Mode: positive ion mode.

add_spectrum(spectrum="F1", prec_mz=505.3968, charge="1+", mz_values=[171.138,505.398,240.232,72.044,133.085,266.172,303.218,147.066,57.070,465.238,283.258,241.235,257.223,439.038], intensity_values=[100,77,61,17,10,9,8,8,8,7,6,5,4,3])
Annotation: By mass alone: 72.044 C3H6NO+, 57.070 C4H9+. Retention 6.4 min.

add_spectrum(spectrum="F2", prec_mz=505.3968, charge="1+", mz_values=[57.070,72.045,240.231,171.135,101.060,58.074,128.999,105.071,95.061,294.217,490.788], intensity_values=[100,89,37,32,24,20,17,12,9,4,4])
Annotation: By mass alone: 105.071 C8H9+, 101.060 C5H9O2+, 95.061 C5H7N2+, 72.045 C3H6NO+, 57.070 C4H9+. Retention 6.4 min.

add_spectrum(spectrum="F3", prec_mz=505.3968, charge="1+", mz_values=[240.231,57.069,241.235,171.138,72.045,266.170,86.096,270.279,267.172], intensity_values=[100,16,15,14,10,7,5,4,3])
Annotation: By mass alone: 86.096 C5H12N+, 72.045 C3H6NO+. Retention 6.4 min.

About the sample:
Sample origin: Tunicata
Instrument: 6545 Q-TOF LC/MS
Preparation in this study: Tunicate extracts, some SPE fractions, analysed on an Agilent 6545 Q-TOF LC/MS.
Method: Agilent 6545 Q-TOF LC/MS
Material: tunicate
Dataset: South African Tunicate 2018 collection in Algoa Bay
